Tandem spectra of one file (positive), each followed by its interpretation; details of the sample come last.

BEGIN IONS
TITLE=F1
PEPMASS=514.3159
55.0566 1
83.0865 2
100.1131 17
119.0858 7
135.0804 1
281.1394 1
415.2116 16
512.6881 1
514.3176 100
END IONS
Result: Small ions: 100.1131 C6H14N+, 83.0865 C6H11+. Candidate ion formulas, none certain: C30H44NO6+ (91% of fragment height). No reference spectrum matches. Retention 0.6 min.

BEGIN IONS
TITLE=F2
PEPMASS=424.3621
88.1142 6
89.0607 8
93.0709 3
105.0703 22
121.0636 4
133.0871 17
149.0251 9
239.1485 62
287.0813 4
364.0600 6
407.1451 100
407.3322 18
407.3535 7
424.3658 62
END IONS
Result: Composition C22H50NO6+; not identified further. This scan alone may not settle the call. Retention 0.7 min.

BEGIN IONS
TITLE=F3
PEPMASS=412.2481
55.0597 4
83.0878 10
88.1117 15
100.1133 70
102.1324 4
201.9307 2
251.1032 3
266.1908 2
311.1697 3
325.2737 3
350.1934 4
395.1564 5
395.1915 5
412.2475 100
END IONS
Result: Small ions: 100.1133 C6H14N+, 88.1117 C5H14N+. Candidate ion formulas, none certain: C22H38NO4S+ (53% of fragment height). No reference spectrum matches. Retention 0.9 min.

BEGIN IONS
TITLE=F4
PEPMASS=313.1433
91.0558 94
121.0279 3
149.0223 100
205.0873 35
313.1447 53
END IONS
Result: Likely Benzyl butyl phthalate, CCCCOC(=O)c1ccccc1C(=O)OCc1ccccc1 or a close isomer (C19H20O4, [M+H]+). Class: Benzene and substituted derivatives. Confidence 0.81. Retention 1.1 min.
Peaks:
  m/z 91.0558 C7H7+
  m/z 149.0223 C8H5O3+
  m/z 205.0873 C12H13O3+
  m/z 313.1447 C19H21O4+ (precursor)
Chance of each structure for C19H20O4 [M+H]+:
  Benzyl butyl phthalate, CCCCOC(=O)c1ccccc1C(=O)OCc1ccccc1, p=0.45
  something else, p=0.55

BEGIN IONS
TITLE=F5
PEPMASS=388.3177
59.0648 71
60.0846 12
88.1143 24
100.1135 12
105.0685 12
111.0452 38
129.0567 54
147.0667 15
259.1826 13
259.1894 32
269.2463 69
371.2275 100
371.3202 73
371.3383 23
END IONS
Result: Small ions: 100.1135 C6H14N+. Formula: undetermined. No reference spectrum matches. Retention 1.4 min.

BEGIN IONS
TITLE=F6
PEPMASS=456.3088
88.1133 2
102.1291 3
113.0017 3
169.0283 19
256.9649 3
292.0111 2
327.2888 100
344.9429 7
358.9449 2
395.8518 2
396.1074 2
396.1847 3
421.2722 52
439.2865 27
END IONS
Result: Precursor loses NH3 to 439.2865, H2O + NH3 to 421.2722. Candidate ion formulas, none certain: C28H42NO4+ (61% of fragment height); C21H47NO7P+ (65% of fragment height). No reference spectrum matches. Retention 1.7 min.

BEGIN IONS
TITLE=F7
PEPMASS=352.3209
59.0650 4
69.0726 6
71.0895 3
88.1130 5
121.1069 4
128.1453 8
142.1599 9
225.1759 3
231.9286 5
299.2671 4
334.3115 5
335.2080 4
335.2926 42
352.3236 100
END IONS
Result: Tentative composition C22H42NO2+. Confidence 0.82. Retention 1.9 min.
Peaks:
  m/z 88.1130 C5H14N+
  m/z 128.1453 C8H18N+
  m/z 142.1599 C9H20N+
  m/z 334.3115 C22H40NO+
  m/z 335.2926 C22H39O2+
  m/z 352.3236 C22H42NO2+ (precursor)

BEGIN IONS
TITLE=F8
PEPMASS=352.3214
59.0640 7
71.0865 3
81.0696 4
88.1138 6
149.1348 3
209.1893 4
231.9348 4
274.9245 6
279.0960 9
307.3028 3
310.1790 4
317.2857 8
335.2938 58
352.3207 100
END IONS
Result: Tentative composition C22H42NO2+. Confidence 0.73. Retention 2.4 min.
Peaks:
  m/z 71.0865 C5H11+
  m/z 81.0696 C6H9+
  m/z 88.1138 C5H14N+
  m/z 209.1893 C14H25O+
  m/z 307.3028 C21H39O+
  m/z 317.2857 C22H37O+
  m/z 335.2938 C22H39O2+
  m/z 352.3207 C22H42NO2+ (precursor)

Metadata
Species: Rattus norvegicus
Study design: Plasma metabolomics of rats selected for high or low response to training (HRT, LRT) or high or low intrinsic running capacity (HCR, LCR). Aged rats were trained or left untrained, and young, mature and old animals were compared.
Material: lipid standards
Method: RP LC-QTOF
Study: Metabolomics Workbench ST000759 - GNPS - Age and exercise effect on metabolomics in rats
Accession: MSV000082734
